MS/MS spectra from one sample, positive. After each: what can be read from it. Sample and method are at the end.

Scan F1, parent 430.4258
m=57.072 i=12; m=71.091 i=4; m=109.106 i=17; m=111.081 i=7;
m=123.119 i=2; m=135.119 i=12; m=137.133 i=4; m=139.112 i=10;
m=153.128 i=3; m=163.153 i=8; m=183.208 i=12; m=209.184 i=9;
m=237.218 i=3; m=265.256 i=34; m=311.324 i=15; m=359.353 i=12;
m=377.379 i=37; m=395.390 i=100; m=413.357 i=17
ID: Ion formula probably C26H56NO3+. Estimated probability 0.56. Eluted at 225 s.
Annotated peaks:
  111.081 C7H11O+
  139.112 C9H15O+
  359.353 C22H47O3+ (loss of C4H9N)
  377.379 C26H49O+ (loss of 2 H2O + NH3)
  395.390 C26H51O2+ (loss of H2O + NH3)

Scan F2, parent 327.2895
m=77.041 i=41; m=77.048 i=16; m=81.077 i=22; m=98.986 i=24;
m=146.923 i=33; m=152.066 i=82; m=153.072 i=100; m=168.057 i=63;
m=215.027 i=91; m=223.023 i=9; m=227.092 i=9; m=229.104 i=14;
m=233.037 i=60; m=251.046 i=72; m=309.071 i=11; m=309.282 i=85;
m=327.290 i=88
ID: Ion formula probably C20H39O3+. The call may need more than this one scan. Eluted at 227 s.

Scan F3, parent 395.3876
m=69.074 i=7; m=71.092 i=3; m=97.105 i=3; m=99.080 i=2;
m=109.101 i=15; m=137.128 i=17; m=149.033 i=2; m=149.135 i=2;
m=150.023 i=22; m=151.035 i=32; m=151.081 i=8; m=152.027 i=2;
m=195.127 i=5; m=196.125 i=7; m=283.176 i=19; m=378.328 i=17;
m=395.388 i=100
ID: Ion formula probably C26H51O2+. This scan alone may not settle the call. Eluted at 228 s.

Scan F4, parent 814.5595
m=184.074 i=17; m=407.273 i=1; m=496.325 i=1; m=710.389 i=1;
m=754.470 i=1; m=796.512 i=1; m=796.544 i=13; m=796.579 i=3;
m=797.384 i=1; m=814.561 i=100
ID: Ion formula probably C44H81NO10P+. This scan alone may not settle the call. Estimated probability 0.70. Eluted at 231 s.
Annotated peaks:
  184.074 C5H15NO4P+
  814.561 C44H81NO10P+ (precursor)

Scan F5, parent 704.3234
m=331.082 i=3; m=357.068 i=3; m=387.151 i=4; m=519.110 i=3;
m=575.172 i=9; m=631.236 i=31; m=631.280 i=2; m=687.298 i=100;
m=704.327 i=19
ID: Losses from the precursor: NH3 to 687.298. Formula: undetermined. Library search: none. Eluted at 233 s.

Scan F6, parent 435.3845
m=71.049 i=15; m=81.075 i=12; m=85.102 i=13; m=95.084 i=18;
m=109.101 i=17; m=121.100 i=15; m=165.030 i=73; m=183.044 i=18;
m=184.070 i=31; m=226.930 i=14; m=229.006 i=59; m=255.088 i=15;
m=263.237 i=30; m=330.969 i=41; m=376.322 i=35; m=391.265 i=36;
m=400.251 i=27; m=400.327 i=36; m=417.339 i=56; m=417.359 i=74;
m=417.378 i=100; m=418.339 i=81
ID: Losses from the precursor: H2O to 417.378. By mass alone: 109.101 C8H13+, 85.102 C6H13+. Formula: undetermined. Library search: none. Eluted at 240 s.

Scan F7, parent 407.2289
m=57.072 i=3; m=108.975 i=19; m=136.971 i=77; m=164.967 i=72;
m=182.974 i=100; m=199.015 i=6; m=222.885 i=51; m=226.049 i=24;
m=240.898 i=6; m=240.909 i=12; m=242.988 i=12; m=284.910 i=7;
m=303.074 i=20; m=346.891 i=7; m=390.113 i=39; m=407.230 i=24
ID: Ion formula probably C20H39O4S2+. This scan alone may not settle the call. Eluted at 242 s.

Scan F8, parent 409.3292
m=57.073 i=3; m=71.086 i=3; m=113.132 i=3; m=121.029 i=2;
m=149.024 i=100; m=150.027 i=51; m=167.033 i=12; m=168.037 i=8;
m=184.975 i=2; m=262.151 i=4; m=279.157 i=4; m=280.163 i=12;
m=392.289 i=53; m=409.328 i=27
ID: Ion formula probably C23H46NaO4+. Another ion of the same compound would help confirm this. Eluted at 243 s.

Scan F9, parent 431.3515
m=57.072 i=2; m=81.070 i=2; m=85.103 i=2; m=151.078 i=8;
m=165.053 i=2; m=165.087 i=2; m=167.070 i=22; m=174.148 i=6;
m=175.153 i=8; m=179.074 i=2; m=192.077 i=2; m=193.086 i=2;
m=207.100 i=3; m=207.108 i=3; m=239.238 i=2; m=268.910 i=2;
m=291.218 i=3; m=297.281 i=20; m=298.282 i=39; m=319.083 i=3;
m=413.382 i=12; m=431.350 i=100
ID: Ion formula probably C28H47O3+. The call may need more than this one scan. Eluted at 243 s.

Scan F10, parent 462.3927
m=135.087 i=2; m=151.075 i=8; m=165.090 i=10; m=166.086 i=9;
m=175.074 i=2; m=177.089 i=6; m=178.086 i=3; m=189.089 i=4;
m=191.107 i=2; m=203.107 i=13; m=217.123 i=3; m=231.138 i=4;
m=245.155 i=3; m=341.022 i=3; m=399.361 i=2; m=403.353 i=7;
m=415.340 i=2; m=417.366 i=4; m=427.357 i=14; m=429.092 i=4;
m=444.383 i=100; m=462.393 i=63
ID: Ion formula probably C29H52NO3+. Estimated probability 0.67. Eluted at 248 s.
Annotated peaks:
  151.075 C9H11O2+
  203.107 C13H15O2+
  231.138 C15H19O2+
  427.357 C29H47O2+ (loss of H2O + NH3)
  444.383 C29H50NO2+ (loss of H2O)
  462.393 C29H52NO3+ (precursor)

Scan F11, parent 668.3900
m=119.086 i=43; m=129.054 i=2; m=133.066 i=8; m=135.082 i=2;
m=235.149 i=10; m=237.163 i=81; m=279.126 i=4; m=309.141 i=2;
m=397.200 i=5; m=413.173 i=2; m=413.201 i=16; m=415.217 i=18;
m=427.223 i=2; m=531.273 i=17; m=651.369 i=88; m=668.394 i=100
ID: Losses from the precursor: NH3 to 651.369. By mass alone: 119.086 C9H11+. Formula: undetermined. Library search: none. Eluted at 252 s.

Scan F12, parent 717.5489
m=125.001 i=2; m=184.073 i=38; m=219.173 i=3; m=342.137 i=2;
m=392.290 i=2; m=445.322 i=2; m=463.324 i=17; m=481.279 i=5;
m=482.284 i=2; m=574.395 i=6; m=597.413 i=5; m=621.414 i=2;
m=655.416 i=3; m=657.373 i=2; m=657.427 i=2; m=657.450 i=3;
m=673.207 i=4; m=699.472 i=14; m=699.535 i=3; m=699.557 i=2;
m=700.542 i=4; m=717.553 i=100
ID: Ion formula probably C39H78N2O7P+. This scan alone may not settle the call. Eluted at 259 s.

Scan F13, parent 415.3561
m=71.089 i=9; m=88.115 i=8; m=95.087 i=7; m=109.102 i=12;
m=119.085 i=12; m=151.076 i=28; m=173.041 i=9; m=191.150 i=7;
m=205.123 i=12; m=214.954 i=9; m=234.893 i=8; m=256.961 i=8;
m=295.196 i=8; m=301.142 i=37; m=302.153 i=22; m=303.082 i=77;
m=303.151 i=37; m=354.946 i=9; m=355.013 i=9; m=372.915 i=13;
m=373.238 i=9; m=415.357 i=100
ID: Ion formula probably C28H47O2+. The call may need more than this one scan. Eluted at 268 s.

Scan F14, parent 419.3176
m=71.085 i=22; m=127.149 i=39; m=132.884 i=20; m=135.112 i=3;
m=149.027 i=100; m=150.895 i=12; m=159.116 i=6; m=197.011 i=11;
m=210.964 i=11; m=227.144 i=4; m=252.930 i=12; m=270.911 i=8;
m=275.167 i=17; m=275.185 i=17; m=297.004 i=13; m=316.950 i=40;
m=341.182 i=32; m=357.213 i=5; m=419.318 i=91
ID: Ion formula probably C26H43O4+. This scan alone may not settle the call. Eluted at 270 s.

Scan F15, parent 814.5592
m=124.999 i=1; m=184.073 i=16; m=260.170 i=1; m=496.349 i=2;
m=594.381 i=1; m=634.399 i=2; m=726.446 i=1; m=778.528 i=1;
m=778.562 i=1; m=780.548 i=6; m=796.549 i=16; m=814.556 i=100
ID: Ion formula probably C44H81NO10P+. Estimated probability 0.83. Eluted at 272 s.
Annotated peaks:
  184.073 C5H15NO4P+
  796.549 C44H79NO9P+ (loss of H2O)
  814.556 C44H81NO10P+ (precursor)

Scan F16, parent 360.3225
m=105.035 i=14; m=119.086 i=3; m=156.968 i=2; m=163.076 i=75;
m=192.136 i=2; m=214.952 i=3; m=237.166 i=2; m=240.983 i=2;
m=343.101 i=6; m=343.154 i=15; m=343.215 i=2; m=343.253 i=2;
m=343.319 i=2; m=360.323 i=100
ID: Ion formula probably C22H43NNaO+. Another ion of the same compound would help confirm this. Eluted at 277 s.

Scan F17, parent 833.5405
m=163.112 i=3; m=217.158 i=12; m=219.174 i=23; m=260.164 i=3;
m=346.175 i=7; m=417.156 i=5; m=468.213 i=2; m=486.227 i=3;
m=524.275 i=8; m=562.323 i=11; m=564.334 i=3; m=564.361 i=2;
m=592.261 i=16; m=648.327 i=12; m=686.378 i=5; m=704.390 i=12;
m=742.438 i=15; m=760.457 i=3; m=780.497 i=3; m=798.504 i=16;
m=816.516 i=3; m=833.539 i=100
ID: Losses from the precursor: NH3 to 816.516, H2O + NH3 to 798.504. Formula: undetermined. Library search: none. Eluted at 279 s.

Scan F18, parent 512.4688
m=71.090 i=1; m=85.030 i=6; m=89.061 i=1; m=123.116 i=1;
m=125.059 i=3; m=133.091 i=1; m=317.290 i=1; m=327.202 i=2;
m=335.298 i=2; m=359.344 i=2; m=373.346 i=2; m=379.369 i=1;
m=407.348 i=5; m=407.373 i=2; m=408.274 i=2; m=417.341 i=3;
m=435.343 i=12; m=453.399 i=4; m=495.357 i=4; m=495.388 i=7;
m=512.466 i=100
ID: Losses from the precursor: C3H9N to 453.399. By mass alone: 89.061 C4H9O2+. Formula: undetermined. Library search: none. Eluted at 307 s.

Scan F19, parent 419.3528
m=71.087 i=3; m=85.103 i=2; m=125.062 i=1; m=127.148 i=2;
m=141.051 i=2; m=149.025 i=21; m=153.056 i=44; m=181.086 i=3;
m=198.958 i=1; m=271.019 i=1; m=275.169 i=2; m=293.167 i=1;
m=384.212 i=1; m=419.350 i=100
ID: By mass alone: 153.056 C8H9O3+, 127.148 C9H19+. Formula: undetermined. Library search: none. Eluted at 312 s.

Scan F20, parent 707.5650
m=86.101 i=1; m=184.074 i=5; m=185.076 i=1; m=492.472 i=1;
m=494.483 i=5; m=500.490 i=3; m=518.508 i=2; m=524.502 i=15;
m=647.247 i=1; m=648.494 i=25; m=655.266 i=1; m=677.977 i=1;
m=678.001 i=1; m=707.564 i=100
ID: Losses from the precursor: C3H9N to 648.494. Formula candidates: C38H80N2O7P+ 0.12. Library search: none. Eluted at 315 s.

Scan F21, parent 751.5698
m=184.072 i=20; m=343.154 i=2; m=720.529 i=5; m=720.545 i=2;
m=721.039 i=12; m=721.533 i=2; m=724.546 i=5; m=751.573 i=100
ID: Ion formula probably C41H81N2NaO6P+. The call may need more than this one scan. Eluted at 315 s.

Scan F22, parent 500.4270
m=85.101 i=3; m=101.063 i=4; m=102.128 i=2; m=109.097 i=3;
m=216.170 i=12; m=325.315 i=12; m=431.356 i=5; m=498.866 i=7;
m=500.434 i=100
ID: By mass alone: 102.128 C6H16N+, 85.101 C6H13+. Formula: undetermined. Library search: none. Eluted at 327 s.

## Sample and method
Sample origin: Homo sapiens
Material: plasma
Clinical group: metabolic syndrome
Time: visit 1
Study: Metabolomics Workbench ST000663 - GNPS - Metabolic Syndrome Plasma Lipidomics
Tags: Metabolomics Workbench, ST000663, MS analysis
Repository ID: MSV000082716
